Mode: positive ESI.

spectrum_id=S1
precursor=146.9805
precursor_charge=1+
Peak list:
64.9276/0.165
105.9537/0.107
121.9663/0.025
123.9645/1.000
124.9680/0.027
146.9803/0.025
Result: Probably not a sample metabolite as such: magnesium adduct ion, MgC2H4N2O2Cl+. (p = 0.69). tR 273 s.

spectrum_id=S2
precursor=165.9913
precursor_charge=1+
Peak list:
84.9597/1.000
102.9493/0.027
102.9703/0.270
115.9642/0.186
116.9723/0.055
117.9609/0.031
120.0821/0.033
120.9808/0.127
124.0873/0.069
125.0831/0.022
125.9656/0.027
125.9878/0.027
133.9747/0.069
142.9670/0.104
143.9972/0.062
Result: Likely inorganic or metal-containing ion. A better scan would help confirm this. (p = 0.78). tR 264 s.

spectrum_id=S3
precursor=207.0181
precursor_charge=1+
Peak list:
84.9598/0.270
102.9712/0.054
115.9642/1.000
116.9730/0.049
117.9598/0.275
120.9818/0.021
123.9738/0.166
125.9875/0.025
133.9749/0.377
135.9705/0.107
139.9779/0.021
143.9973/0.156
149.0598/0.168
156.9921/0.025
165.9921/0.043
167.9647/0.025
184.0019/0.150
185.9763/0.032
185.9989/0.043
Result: Likely inorganic or metal-containing ion. (p = 0.80). tR 262 s.

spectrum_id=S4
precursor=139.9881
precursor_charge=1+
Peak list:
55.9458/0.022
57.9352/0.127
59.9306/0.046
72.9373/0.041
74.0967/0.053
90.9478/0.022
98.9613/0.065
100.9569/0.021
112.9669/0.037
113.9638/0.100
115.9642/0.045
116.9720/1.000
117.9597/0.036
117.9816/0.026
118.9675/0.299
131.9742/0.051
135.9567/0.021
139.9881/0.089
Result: Likely inorganic or metal-containing ion. (p = 0.80). tR 269 s.

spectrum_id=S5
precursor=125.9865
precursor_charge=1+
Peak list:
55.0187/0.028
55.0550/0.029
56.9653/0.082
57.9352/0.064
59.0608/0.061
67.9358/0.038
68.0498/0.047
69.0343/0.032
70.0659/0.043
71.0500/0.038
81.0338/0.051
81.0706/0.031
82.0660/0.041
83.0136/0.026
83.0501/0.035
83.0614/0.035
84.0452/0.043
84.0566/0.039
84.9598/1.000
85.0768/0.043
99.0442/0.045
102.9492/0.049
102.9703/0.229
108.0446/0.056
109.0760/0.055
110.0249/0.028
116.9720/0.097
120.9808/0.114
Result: Likely inorganic or metal-containing ion. (p = 0.80). tR 276 s.

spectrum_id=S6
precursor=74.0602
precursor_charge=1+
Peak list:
56.0500/0.334 = C3H6N+
57.0339/0.155 = C3H5O+
57.0453/0.022
58.0296/0.071 = C2H4NO+
59.5218/0.020
68.5269/0.020
71.0298/0.020
74.0603/1.000 = C3H8NO+ (precursor)
Result: Ion formula C3H8NO+; adduct and structure open. (p = 0.93). tR 280 s.
Candidates for C3H7NO [M+H]+, with the chance of each: Propanamide, CCC(N)=O (19%); N-Methylacetamide, CNC(C)=O (11%); 2-aminoprop-2-en-1-ol, C=C(N)CO (10%); Acetone oxime, CC(C)=NO (8%); 3-aminoprop-2-en-1-ol, NC=CCO (7%); none of these (45%)

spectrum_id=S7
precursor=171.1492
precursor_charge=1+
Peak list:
55.0552/0.052 = C4H7+
72.0446/0.520 = C3H6NO+
83.0864/0.145 = C6H11+
88.9533/0.020
89.0709/0.815 = C3H9N2O+
90.0746/0.025
90.9039/0.021
121.9591/0.037
125.9648/0.017
126.0929/0.039
127.9704/0.020
130.9597/0.038
131.9319/0.040
148.9445/0.030
148.9705/0.134
148.9805/0.042
149.9405/0.134
150.0161/0.050
167.9524/0.016
171.1492/1.000 = C9H19N2O+ (precursor)
Result: Tentatively 3-Cyclohexyl-1,1-dimethylurea, CN(C)C(=O)NC1CCCCC1 (C9H18N2O, [M+H]+). (p = 0.60). tR 270 s.
Candidates for C9H18N2O [M+H]+, with the chance of each: 3-Cyclohexyl-1,1-dimethylurea, CN(C)C(=O)NC1CCCCC1 (60%); none of these (40%)

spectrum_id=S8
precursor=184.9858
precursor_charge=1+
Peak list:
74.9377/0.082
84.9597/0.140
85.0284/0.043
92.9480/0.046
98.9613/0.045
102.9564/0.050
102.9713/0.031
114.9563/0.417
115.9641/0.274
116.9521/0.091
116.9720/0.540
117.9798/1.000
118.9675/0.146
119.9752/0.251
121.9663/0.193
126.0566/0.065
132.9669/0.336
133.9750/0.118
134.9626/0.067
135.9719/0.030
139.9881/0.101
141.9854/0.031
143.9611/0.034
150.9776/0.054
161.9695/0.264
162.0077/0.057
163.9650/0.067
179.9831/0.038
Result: Likely inorganic or metal-containing ion. (p = 0.80). tR 282 s.

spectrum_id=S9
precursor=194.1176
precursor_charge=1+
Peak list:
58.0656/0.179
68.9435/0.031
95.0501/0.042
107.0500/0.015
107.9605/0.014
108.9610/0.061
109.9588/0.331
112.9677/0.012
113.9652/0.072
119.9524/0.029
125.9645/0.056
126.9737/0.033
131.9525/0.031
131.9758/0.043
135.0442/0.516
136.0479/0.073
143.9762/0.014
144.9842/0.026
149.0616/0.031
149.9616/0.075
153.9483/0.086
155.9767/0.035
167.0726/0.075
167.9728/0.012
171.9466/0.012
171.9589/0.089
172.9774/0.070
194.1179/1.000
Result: Ion formula C11H16NO2+; adduct and structure open. tR 274 s.

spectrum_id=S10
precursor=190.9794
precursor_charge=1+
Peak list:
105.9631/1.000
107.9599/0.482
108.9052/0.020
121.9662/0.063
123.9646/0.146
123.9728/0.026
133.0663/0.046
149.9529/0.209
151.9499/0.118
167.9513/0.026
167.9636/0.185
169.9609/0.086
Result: Likely inorganic or metal-containing ion. (p = 0.80). tR 270 s.

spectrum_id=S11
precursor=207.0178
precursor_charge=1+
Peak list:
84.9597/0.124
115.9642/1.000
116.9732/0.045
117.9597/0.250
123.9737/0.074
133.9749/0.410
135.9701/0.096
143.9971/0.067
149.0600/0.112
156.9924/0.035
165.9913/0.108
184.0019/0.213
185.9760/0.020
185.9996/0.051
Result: Likely inorganic or metal-containing ion. (p = 0.80). tR 284 s.

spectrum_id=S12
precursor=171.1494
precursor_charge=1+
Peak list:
55.0547/0.073 = C4H7+
72.0446/0.527 = C3H6NO+
83.0856/0.150 = C6H11+
89.0710/0.851 = C3H9N2O+
90.0751/0.038
90.9041/0.039
121.9593/0.044
130.9597/0.036
131.9314/0.043
148.9452/0.020
148.9705/0.099
149.9424/0.133
166.9805/0.018
171.1492/1.000 = C9H19N2O+ (precursor)
Result: C9H19N2O+; most likely C9H18N2O as [M+H]+. No structure assigned. (p = 0.87). tR 291 s.
Candidates for C9H18N2O [M+H]+, with the chance of each: 3-Cyclohexyl-1,1-dimethylurea, CN(C)C(=O)NC1CCCCC1 (27%); none of these (73%)

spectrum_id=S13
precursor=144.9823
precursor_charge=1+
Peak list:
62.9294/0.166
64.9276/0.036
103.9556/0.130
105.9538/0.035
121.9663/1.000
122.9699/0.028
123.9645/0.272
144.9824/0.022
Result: Likely inorganic or metal-containing ion. (p = 0.80). tR 274 s.

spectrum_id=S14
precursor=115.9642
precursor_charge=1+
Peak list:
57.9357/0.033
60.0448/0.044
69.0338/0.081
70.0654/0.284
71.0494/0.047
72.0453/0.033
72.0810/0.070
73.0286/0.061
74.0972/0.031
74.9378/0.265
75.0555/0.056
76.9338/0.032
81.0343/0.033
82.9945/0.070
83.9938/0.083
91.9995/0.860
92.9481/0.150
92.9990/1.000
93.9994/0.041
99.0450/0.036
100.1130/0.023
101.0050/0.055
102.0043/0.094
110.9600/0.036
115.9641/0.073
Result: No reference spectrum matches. No formula scored well. tR 289 s.

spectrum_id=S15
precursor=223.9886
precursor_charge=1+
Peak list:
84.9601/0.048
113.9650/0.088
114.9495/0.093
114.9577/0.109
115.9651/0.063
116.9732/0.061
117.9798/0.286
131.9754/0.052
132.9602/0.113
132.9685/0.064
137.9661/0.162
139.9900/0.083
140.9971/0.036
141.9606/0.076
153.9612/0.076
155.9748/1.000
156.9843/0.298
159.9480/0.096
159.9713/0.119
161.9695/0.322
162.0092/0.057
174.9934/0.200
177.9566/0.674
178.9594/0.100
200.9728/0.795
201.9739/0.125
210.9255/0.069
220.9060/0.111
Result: Likely inorganic or metal-containing ion. (p = 0.80). tR 273 s.

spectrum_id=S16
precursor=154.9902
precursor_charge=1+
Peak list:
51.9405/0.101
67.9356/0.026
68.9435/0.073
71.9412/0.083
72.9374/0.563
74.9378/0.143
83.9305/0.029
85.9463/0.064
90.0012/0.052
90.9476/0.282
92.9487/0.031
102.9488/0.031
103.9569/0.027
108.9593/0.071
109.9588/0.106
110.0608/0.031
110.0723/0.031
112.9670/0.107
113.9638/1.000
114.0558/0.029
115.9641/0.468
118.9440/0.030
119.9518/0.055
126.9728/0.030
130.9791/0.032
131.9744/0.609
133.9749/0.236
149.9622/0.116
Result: Likely inorganic or metal-containing ion. (p = 0.80). tR 267 s.

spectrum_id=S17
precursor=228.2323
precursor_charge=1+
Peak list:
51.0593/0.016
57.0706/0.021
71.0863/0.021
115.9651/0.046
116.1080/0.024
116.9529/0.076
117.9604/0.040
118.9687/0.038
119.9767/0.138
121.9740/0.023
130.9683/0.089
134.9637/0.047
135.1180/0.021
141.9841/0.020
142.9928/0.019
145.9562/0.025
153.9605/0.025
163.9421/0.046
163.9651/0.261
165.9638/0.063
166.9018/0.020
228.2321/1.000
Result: Likely inorganic or metal-containing ion. (p = 0.80). tR 274 s.

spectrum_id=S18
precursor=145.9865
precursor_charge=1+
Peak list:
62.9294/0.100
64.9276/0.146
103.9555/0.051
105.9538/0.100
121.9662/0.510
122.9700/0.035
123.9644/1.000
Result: Likely inorganic or metal-containing ion. (p = 0.80). tR 264 s.

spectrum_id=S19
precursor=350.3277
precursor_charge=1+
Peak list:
57.0703/0.353 = C4H9+
58.0740/0.028
71.0857/0.300 = C5H11+
85.1013/0.257 = C6H13+
89.0597/0.943
90.0637/0.036
99.1173/0.031
107.0706/0.067 = C4H11O3+
128.1493/0.022
133.0875/0.150
150.0569/0.024
151.0966/1.000 = C6H15O4+
152.1013/0.052
179.0358/0.033
333.3033/0.040
Result: [M+NH4]+ of C19H40O4; a weak lead is 2-[2-(2-tridecoxyethoxy)ethoxy]ethanol, CCCCCCCCCCCCCOCCOCCOCCO or something close to it. (p = 0.59). tR 281 s.
Candidates for C19H40O4 [M+NH4]+, with the chance of each: 2-[2-(2-tridecoxyethoxy)ethoxy]ethanol, CCCCCCCCCCCCCOCCOCCOCCO (59%); 2-[2-[2-(11-methyldodecoxy)ethoxy]ethoxy]ethanol, CC(C)CCCCCCCCCCOCCOCCOCCO (7%); none of these (34%)

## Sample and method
Mass spectrometer: Q-Exactive
This injection: run type: blank; method: C18 reversed-phase, positive mode, Q-Exactive
Study: Mouse Blood Metabolites
Tags: Mouse, Blood
Accession: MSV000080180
